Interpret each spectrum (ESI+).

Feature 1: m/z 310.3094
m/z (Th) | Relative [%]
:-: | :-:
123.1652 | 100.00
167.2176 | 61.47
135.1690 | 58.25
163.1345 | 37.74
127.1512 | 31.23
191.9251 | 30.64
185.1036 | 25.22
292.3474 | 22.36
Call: Best ion formula, uncertain: C20H40NO+. Some main peaks are unassigned, so the spectrum may be mixed. tR 25.5 min.

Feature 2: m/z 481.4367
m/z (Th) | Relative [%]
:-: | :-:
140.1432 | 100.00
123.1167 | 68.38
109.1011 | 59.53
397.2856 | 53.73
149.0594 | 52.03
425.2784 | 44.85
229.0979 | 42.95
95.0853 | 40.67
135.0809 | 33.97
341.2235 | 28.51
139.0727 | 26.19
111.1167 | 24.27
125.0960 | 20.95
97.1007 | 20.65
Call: Small ions: 140.1432 C9H18N+, 135.0809 C9H11O+, 123.1167 C9H15+, 111.1167 C8H15+, 109.1011 C8H13+, 97.1007 C7H13+, 95.0853 C7H11+. Formula candidates: C29H57N2O3+ (score 0.14, explains 68%). tR 26.1 min.

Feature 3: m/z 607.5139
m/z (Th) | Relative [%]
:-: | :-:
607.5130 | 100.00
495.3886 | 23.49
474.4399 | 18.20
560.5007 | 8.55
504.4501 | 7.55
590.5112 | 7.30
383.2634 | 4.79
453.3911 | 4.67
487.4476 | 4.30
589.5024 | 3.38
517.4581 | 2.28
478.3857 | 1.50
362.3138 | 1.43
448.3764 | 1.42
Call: Reads as inorganic or metal-containing ion. A better scan would help confirm this. Estimated probability 0.77. tR 26.4 min.

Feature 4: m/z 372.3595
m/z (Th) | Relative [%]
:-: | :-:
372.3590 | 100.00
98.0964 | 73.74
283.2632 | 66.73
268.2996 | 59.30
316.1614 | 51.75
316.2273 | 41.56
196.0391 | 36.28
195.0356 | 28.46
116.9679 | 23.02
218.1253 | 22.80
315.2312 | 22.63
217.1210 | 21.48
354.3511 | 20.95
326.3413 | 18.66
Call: Precursor loses H2O to 354.3511. Small ions: 98.0964 C6H12N+. tR 26.2 min.

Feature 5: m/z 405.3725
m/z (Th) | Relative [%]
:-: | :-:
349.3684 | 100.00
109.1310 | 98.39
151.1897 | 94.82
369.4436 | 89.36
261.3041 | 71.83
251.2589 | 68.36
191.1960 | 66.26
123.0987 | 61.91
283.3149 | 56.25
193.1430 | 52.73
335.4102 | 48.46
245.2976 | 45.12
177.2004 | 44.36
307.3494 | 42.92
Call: Best ion formula, uncertain: C27H49O2+. A better scan would help confirm this. Some main peaks are unassigned, so the spectrum may be mixed. tR 26.1 min.

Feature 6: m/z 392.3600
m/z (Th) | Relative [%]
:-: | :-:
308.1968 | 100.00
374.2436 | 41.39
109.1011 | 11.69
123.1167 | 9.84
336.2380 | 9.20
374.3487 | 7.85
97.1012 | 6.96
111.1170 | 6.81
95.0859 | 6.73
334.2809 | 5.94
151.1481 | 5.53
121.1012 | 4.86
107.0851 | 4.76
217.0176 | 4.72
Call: Small ions: 151.1481 C11H19+, 123.1167 C9H15+, 111.1170 C8H15+, 109.1011 C8H13+, 97.1012 C7H13+, 95.0859 C7H11+. tR 26.6 min.

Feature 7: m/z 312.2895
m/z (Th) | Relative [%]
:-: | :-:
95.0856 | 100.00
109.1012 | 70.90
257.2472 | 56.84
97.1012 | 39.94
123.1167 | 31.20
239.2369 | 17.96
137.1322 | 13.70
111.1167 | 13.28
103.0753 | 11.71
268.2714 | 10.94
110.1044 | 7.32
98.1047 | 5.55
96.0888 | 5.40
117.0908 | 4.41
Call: Best ion formula, uncertain: C19H38NO2+. A better scan would help confirm this. Estimated probability 0.75. tR 25.9 min.
Annotated peaks: 95.0856 C7H11+; 97.1012 C7H13+; 103.0753 C5H11O2+; 109.1012 C8H13+; 111.1167 C8H15+; 117.0908 C6H13O2+; 123.1167 C9H15+; 137.1322 C10H17+; 239.2369 C16H31O+ loss of C3H7NO; 257.2472 C16H33O2+ loss of C3H5N

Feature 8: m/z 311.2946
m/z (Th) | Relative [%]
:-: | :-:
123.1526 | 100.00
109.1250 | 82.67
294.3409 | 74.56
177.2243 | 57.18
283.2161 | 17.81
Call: Best ion formula, uncertain: C20H39O2+. Some main peaks are unassigned, so the spectrum may be mixed. tR 26.5 min.

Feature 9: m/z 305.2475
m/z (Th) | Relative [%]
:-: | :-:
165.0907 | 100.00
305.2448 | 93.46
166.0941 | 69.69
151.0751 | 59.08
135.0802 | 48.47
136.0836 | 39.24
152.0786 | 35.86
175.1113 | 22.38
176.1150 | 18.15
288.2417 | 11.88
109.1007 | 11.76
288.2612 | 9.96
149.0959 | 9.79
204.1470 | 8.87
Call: Small ions: 109.1007 C8H13+. tR 26.6 min.

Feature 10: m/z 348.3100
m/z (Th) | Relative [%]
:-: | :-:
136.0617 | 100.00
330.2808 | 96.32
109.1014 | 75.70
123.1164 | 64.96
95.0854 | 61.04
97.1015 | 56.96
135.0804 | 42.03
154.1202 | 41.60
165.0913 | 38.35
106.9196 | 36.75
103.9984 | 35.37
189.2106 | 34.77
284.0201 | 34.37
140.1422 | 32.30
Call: Best ion formula, uncertain: C19H42NO4+. Another ion of the same compound would help confirm this. tR 26.1 min.

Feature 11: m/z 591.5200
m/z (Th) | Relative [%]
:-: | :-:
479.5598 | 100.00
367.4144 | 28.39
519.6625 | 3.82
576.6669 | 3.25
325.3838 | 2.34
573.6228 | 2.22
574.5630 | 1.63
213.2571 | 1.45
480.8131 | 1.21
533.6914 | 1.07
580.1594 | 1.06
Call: Reads as inorganic or metal-containing ion. A better scan would help confirm this. Estimated probability 0.78. tR 25.7 min.

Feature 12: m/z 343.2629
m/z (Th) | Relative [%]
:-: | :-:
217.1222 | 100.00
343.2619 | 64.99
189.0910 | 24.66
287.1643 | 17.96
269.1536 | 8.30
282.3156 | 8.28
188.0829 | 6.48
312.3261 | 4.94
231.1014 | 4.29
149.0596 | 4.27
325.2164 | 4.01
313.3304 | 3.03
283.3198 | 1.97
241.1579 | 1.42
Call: Formula candidates: C23H35O2+ (score 0.39, explains 56%). tR 25.5 min.

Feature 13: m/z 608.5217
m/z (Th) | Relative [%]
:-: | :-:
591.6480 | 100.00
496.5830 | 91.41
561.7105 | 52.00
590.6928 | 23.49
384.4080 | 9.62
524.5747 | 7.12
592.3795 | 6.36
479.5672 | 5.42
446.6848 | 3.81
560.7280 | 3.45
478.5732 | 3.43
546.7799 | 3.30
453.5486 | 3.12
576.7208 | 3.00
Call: Reads as inorganic or metal-containing ion. A better scan would help confirm this. Estimated probability 0.67. tR 26.1 min.

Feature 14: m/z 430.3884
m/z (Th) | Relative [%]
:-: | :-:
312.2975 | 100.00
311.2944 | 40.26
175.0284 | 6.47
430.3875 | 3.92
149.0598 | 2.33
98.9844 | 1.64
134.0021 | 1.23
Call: Best ion formula, uncertain: C25H52NO4+. A better scan would help confirm this. Some main peaks are unassigned, so the spectrum may be mixed. tR 26.3 min.

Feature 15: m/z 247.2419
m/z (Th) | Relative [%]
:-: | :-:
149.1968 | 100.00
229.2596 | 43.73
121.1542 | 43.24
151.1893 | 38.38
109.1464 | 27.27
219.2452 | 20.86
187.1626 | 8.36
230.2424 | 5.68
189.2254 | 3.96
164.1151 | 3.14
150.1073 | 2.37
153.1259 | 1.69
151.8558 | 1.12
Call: Ion formula C18H31+; adduct and structure open. A better scan would help confirm this. Some main peaks are unassigned, so the spectrum may be mixed. tR 25.9 min.

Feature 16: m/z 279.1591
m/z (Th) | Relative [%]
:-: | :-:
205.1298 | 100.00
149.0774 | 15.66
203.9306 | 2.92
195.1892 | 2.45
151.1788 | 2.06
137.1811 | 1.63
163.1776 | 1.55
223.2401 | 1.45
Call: Ion formula C16H23O4+; adduct and structure open. A better scan would help confirm this. Some main peaks are unassigned, so the spectrum may be mixed. tR 26.5 min.

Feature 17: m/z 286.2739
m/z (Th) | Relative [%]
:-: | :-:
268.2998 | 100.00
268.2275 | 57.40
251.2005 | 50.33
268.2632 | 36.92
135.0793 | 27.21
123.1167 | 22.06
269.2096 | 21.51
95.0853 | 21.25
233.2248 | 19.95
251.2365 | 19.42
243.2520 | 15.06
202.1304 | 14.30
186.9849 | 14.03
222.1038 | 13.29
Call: Best ion formula, uncertain: C17H36NO2+. tR 26.3 min.

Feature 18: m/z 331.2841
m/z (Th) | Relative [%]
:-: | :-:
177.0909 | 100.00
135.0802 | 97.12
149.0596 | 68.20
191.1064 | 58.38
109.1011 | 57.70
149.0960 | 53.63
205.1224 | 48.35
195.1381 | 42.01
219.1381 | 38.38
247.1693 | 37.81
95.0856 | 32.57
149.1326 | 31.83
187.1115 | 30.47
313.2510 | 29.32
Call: Likely formula C19H38O4 ([M+H]+, ion C19H39O4+). tR 25.9 min.

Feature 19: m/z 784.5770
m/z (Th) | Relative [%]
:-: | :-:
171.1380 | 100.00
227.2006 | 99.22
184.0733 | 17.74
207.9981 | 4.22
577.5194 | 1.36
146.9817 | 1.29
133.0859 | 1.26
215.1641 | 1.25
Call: [M+NH4]+ of C40H78O13; probably CCCCCCCCCCCC(=O)OCCOCCOCCOCCOCCOCCOCCOCCOCCOCCOC(=O)CCCCCCC or a near isomer. Class: Glycerolipids. Estimated probability 0.72. tR 26.3 min.
Annotated peaks: 171.1380 C10H19O2+; 184.0733 C9H12O4+•; 227.2006 C14H27O2+
Structure candidates for C40H78O13 [M+NH4]+, most likely first: CCCCCCCCCCCC(=O)OCCOCCOCCOCCOCCOCCOCCOCCOCCOCCOC(=O)CCCCCCC (72%); CCCCCCCCCCCC(=O)OCCOCCOCCOCCOCCOCCOCCOCCOCCOCCOC(=O)C(CC)CCCC (5%); other (23%)

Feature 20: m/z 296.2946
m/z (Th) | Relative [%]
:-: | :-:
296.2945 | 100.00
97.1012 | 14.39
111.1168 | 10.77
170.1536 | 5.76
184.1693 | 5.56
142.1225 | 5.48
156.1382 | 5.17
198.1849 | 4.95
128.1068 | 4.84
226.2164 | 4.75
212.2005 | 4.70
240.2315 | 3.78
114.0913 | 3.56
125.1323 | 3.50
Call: Likely formula C19H37NO ([M+H]+, ion C19H38NO+). Estimated probability 0.96. tR 26.0 min.
Annotated peaks: 97.1012 C7H13+; 111.1168 C8H15+; 114.0913 C6H12NO+; 125.1323 C9H17+; 128.1068 C7H14NO+; 142.1225 C8H16NO+; 156.1382 C9H18NO+; 170.1536 C10H20NO+; 184.1693 C11H22NO+; 198.1849 C12H24NO+ loss of C7H14; 212.2005 C13H26NO+ loss of C6H12; 226.2164 C14H28NO+ loss of C5H10; 240.2315 C15H30NO+ loss of C4H8; 296.2945 C19H38NO+ precursor

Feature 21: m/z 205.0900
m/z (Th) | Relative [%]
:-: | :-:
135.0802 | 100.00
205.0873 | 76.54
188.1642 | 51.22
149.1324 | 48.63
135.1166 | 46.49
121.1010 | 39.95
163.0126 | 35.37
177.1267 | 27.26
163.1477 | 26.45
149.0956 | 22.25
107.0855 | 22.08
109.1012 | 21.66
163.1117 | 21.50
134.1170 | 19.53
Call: Small ions: 134.1170 C6H16NO2+, 109.1012 C8H13+. tR 26.2 min.

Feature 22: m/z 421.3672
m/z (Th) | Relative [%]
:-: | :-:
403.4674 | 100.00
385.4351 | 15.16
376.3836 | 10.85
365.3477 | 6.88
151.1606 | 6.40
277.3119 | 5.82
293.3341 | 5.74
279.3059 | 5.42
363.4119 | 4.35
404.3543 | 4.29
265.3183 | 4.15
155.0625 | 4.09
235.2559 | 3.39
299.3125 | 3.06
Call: Best ion formula, uncertain: C27H49O3+. Some main peaks are unassigned, so the spectrum may be mixed. tR 25.5 min.

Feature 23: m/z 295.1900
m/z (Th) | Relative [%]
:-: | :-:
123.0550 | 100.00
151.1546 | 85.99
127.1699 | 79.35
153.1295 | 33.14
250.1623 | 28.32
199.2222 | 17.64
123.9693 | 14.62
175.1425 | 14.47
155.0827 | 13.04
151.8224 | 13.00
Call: Best ion formula, uncertain: C17H27O4+. A better scan would help confirm this. Some main peaks are unassigned, so the spectrum may be mixed. tR 26.4 min.

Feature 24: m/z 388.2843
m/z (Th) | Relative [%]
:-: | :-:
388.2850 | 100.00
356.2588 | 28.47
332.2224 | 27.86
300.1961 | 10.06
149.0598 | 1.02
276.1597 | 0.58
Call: Likely formula C24H37NO3 ([M+H]+, ion C24H38NO3+). Estimated probability 0.88. tR 26.4 min.
Annotated peaks: 300.1961 C19H26NO2+ loss of C5H12O; 332.2224 C20H30NO3+ loss of C4H8; 356.2588 C23H34NO2+ loss of CH4O; 388.2850 C24H38NO3+ precursor

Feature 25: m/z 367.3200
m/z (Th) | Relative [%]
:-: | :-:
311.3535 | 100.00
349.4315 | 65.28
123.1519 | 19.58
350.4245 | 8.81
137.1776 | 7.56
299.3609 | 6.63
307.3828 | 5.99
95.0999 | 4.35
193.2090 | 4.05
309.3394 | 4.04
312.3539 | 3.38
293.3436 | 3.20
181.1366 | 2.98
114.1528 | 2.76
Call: Best ion formula, uncertain: C23H43O3+. A better scan would help confirm this. Some main peaks are unassigned, so the spectrum may be mixed. tR 26.4 min.

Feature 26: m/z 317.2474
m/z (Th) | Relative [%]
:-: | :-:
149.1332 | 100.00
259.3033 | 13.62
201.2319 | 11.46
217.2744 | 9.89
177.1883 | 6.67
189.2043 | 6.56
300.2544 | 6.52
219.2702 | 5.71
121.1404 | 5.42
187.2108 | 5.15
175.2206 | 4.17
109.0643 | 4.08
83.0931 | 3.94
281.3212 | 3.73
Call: Best ion formula, uncertain: C21H33O2+. Estimated probability 0.79. tR 26.1 min.
Annotated peaks: 109.0643 C7H9O+; 149.1332 C11H17+
Structure candidates for C21H32O2 [M+H]+, most likely first: CC(C)=CC1C(C(=O)OCCC2=CCC3CC2C3(C)C)C1(C)C (11%); CC1C2CC(C(=O)OC3(C)C4CC5CC(C4)CC3C5)C(C2)C1C (7%); 3-Ethynyl-5alpha-androstane-3beta,17beta-diol, C#CC1(O)CCC2(C)C(CCC3C4CCC(O)C4(C)CCC32)C1 (6%); other (76%)

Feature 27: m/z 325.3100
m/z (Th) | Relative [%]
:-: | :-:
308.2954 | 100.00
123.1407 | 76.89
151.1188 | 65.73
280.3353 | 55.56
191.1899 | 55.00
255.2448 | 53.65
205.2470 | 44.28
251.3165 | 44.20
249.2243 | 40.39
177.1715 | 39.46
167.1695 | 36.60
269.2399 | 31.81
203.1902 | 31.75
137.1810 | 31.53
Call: Ion formula C21H41O2+; adduct and structure open. A better scan would help confirm this. Some main peaks are unassigned, so the spectrum may be mixed. tR 25.6 min.

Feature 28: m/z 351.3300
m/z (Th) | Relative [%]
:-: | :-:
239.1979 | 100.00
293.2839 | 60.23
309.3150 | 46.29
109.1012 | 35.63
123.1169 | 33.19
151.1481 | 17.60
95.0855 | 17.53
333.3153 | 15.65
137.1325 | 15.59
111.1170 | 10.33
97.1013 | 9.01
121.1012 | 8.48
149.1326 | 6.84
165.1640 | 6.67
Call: Small ions: 151.1481 C11H19+, 149.1326 C11H17+, 137.1325 C10H17+, 123.1169 C9H15+, 121.1012 C9H13+, 111.1170 C8H15+, 109.1012 C8H13+, 97.1013 C7H13+, 95.0855 C7H11+. tR 25.6 min.

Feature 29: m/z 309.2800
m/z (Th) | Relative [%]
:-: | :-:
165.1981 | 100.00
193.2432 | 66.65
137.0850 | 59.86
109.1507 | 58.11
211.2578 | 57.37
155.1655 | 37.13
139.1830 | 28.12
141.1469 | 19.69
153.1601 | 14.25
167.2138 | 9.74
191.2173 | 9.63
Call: Ion formula C20H37O2+; adduct and structure open. A better scan would help confirm this. Some main peaks are unassigned, so the spectrum may be mixed. tR 26.5 min.

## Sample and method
Organism: Homo sapiens
Mass spectrometer: LTQ Orbitrap Velos
Time: 24 h
Treatment: mock infection
Method: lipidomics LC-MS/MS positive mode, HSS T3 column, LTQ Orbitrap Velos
Material: primary human airway epithelial cells
Data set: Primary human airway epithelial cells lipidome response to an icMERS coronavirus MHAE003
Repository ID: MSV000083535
